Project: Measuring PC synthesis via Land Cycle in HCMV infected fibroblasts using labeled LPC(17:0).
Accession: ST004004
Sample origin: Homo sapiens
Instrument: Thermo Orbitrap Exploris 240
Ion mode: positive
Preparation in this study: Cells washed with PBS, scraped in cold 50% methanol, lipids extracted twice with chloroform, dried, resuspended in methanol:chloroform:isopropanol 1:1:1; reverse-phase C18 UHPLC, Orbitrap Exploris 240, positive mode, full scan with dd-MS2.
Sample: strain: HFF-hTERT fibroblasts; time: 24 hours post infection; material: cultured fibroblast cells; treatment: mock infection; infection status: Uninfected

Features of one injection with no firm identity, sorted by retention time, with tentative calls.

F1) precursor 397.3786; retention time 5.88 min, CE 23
strong (>30%): 81.0700 [C6H9+] 85.0761 [C4H9N2+] 86.0600 [C4H8NO+] 103.0865 [C4H11N2O+] 127.1118 [C8H15O+] 155.1429 [C10H19O+] 397.3763 [C24H49N2O2+ precursor]
medium (5-30%): 57.0699 [C4H9+] 109.1009 [C8H13+] 116.1068 [C6H14NO+] 153.8069 178.9273 212.1940 337.3582 [C22H45N2+] 355.3683 [C22H47N2O+]
Assignment: [M+H]+ of C24H48N2O2; a weak lead is N-[4-(decanoylamino)butyl]decanamide, CCCCCCCCCC(=O)NCCCCNC(=O)CCCCCCCCC or something close to it. (p = 0.65) The spectrum may be mixed.

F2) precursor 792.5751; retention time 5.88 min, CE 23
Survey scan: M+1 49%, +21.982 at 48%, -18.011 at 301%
strong (>30%): 184.0733 [C5H15NO4P+] 792.5757 [C42H83NO10P+ precursor]
weak (<5%): 271.0880
Assignment: Likely formula C42H82NO10P ([M+H]+, ion C42H83NO10P+). (p = 0.74)

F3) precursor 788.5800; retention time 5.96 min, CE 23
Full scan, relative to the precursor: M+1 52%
strong (>30%): 184.0733 [C5H15NO4P+]
medium (5-30%): 203.0855 [C16H11+] 770.5679 [C43H81NO8P+] 788.5778 [C43H83NO9P+ precursor]
Assignment: Best ion formula, uncertain: C43H83NO9P+.

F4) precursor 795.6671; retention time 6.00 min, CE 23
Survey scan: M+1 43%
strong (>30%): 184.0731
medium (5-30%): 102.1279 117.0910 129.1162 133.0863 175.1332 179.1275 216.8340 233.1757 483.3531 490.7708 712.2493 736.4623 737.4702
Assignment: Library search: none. Formula: undetermined.

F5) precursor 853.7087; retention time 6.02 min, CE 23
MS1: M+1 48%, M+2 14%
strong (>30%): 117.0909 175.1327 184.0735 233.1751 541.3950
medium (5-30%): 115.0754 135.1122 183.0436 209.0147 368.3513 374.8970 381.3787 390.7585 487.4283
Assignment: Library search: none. Formula: undetermined.

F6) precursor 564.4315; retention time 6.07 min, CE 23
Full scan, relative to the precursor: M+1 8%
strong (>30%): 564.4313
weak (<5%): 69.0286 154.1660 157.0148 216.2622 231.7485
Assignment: Best ion formula, uncertain: C32H60NaO6+. The selected precursor is its M+1 isotope peak.

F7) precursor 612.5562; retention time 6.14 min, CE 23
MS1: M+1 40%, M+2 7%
strong (>30%): 612.5555
medium (5-30%): 255.2317 283.2630 357.0674
weak (<5%): 311.2930 355.0703 356.0718 358.0682
Assignment: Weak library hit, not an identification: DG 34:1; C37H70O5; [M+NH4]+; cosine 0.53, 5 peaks. Tentative formulas, best first: C37H74NO5+ (52% of fragment height). Under C37H74NO5+: main product ions: 283.2630 C18H35O2+, 255.2317 C16H31O2+.

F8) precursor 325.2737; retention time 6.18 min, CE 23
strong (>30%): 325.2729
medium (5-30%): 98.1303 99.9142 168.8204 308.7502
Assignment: Best ion formula, uncertain: C20H37O3+. A better scan would help confirm this.

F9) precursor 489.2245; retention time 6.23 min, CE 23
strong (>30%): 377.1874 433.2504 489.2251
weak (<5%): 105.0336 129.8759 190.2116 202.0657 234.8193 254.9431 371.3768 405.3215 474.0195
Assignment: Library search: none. Formula: undetermined. The spectrum may be mixed.

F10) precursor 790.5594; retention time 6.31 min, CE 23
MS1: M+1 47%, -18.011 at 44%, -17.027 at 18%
strong (>30%): 184.0733 [C5H15NO4P+]
medium (5-30%): 772.5900
weak (<5%): 185.0770
Assignment: Probably PC 34:2;O2, C42H80NO10P, as [M+H]+. (p = 0.74)

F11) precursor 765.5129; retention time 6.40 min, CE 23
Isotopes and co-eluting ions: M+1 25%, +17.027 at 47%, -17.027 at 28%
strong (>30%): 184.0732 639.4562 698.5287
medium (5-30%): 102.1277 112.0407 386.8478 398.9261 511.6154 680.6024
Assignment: Best ion formula, uncertain: C40H75N2NaO8P+. This ion alone may not settle the call.

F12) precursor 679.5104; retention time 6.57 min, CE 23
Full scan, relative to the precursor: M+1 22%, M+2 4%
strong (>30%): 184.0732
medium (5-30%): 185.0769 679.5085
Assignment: A weak lead: PC 28:0, C36H72NO8P, [M+H]+. The selected precursor is its M+1 isotope peak. (p = 0.67)

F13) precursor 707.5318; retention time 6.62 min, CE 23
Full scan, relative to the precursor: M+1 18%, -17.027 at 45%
strong (>30%): 184.0732 [C5H15NO4P+] 185.0768 707.5309 [C37H76N2O8P+ precursor]
medium (5-30%): 186.0777
Assignment: Best ion formula, uncertain: C37H76N2O8P+. This ion alone may not settle the call. (p = 0.82)

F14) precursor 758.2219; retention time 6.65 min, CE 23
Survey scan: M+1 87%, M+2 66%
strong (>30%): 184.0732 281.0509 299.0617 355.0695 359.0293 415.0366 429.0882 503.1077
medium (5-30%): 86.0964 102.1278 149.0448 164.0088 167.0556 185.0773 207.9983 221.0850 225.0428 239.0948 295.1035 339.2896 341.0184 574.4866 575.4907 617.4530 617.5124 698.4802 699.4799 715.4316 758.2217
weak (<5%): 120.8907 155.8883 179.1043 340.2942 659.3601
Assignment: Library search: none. Formula: undetermined.

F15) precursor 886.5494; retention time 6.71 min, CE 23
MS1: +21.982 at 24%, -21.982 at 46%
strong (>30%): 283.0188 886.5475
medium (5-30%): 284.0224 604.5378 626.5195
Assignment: Probably PI 36:2, C45H83O13P, as [M+Na]+. The selected precursor is its M+1 isotope peak. (p = 0.89)
